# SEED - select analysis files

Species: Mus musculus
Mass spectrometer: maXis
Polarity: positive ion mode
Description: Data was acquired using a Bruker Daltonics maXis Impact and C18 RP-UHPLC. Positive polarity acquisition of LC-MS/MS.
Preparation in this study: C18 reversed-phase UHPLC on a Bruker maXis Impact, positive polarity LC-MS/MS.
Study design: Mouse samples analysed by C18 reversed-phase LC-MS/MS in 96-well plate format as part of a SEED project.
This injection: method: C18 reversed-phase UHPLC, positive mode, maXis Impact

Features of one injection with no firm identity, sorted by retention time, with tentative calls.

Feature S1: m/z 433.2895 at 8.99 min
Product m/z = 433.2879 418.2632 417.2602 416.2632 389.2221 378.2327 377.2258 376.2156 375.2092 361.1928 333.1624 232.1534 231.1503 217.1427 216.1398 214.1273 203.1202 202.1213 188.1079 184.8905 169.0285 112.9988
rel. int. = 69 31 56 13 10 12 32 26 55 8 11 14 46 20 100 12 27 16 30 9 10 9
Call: Neutral losses: NH3 to 416.2632, C4H8 to 377.2258. No confident formula. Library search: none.

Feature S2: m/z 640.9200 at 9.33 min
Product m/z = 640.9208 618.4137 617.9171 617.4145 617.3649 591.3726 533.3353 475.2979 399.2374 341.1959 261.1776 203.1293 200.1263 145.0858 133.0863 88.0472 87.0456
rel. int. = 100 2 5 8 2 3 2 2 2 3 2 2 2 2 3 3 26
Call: By mass alone: 145.0858 C7H13O3+, 133.0863 C6H13O3+. No confident formula. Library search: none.

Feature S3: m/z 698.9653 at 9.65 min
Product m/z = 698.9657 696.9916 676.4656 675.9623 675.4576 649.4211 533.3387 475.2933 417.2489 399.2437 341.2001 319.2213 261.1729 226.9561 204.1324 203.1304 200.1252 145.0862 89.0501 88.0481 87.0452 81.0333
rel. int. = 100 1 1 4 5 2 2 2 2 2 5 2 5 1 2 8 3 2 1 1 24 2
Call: By mass alone: 145.0862 C7H13O3+, 81.0333 C5H5O+. No confident formula. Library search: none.

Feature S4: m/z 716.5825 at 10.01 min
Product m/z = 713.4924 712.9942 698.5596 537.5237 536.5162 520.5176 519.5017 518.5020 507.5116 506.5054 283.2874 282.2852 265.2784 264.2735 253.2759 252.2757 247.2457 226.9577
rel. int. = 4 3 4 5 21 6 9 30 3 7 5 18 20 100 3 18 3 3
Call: Ion formula probably C44H78NO6+. This spectrum alone may not be enough to confirm it. Some main peaks are unassigned, so the spectrum may be mixed.

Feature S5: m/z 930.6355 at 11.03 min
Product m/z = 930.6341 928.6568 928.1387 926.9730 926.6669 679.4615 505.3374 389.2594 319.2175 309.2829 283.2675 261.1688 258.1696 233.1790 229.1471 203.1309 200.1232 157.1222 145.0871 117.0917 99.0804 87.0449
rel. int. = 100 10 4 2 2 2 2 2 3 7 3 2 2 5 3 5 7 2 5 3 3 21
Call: By mass alone: 157.1222 C9H17O2+, 99.0804 C6H11O+. No confident formula. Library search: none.

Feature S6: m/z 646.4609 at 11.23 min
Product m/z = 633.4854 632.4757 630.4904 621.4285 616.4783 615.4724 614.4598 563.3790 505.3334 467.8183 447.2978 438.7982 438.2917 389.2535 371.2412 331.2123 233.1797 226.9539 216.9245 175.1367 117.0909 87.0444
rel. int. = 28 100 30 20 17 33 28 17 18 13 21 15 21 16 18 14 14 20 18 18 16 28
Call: By mass alone: 117.0909 C6H13O2+, 87.0444 C4H7O2+. No confident formula. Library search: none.

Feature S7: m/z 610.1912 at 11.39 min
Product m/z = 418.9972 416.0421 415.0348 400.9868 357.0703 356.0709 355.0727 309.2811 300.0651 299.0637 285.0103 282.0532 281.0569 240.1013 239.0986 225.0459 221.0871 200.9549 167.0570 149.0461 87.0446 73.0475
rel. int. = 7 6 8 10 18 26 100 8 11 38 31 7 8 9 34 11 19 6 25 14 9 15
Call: By mass alone: 149.0461 C6H5N4O+, 87.0446 C4H7O2+. No confident formula. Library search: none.

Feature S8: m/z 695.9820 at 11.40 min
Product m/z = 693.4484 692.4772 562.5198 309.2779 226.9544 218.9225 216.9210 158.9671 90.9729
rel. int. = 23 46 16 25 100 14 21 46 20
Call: Likely inorganic or metal-containing ion.

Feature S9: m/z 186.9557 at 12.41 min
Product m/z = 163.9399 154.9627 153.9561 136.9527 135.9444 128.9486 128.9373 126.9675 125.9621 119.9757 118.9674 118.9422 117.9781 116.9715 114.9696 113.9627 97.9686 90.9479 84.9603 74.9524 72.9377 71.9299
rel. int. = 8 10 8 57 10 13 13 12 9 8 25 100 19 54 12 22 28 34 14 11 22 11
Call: Likely inorganic or metal-containing ion.

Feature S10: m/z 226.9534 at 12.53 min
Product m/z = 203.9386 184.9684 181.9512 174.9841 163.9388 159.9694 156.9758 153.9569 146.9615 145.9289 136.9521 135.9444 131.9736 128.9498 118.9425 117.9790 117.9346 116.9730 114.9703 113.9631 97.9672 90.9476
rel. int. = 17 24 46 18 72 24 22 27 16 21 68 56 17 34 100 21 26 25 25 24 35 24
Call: Likely inorganic or metal-containing ion.
